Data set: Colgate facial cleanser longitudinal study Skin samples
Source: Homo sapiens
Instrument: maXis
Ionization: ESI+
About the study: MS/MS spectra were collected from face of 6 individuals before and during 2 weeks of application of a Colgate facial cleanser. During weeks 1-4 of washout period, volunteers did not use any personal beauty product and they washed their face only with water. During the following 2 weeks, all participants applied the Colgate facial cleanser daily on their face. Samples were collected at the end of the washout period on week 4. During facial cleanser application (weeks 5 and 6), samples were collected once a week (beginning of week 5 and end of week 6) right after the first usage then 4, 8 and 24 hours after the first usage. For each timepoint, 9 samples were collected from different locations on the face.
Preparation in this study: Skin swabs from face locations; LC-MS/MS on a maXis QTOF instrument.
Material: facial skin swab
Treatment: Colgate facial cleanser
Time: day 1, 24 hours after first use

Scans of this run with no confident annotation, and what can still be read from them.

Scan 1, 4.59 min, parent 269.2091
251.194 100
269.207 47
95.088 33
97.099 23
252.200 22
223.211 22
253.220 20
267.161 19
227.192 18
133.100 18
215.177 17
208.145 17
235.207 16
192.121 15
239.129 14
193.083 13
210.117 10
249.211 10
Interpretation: Tentative composition C16H29O3+. A better scan would help confirm this. Some main peaks are unassigned, so the spectrum may be mixed.

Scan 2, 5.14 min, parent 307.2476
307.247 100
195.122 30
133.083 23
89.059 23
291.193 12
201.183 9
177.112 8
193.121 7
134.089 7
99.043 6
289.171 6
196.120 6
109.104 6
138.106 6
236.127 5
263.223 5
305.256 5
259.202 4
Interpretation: Tentative composition C16H35O5+. A better scan would help confirm this.

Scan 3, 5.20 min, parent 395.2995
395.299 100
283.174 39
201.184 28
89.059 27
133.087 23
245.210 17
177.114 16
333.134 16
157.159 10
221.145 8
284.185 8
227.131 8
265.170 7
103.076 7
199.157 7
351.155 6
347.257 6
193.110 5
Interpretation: Tentative composition C20H43O7+.
Possible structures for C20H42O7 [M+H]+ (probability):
- 19% CCCCCCCCOCCOCCOCCOCCOCCOCCO
- 7% CCCCC(CCC)OCCOCCOCCOCCOCCOCCO
- 7% CCCCCCC(C)OCCOCCOCCOCCOCCOCCO
- 6% CCCCC(CC)COCCOCCOCCOCCOCCOCCO
- 6% CCCCCC(CC)OCCOCCOCCOCCOCCOCCO
- 55% something else
Peaks:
- 89.059: C4H9O2+
- 103.076: C5H11O2+
- 133.087: C6H13O3+
- 157.159: C10H21O+
- 201.184: C12H25O2+
- 245.210: C14H29O3+
- 283.174: C12H27O7+
- 395.299: precursor

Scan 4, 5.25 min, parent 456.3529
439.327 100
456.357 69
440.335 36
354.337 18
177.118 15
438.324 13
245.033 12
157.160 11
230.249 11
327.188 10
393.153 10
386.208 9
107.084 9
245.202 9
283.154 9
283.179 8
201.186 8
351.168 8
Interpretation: Mass differences fit NH3 to 439.327. Formula: undetermined. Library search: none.

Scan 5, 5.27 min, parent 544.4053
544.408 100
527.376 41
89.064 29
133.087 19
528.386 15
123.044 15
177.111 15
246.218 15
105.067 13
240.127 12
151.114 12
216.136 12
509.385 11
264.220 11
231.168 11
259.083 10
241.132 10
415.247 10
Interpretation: Tentative composition C26H58NO10+. This spectrum alone may not be enough to confirm it.

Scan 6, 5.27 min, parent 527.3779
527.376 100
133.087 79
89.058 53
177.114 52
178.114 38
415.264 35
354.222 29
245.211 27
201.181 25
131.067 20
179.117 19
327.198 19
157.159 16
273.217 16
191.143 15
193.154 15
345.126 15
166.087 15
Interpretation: Fragments with one fitting formula: 89.058 C4H9O2+. Commonly read as 89.058 (polyethylene glycol unit), though other structures fit. Formula: undetermined. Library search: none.

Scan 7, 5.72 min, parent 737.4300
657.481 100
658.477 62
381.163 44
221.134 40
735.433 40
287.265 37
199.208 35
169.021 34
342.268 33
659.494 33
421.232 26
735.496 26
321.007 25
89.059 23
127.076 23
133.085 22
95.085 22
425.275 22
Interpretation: Tentative composition C33H69O15S+. A better scan would help confirm this.

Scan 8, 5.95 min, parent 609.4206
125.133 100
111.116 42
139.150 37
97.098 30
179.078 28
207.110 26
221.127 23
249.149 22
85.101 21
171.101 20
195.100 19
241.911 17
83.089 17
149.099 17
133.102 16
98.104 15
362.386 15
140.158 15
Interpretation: Fragments with one fitting formula: 125.133 C9H17+, 111.116 C8H15+, 85.101 C6H13+. Formula: undetermined. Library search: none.
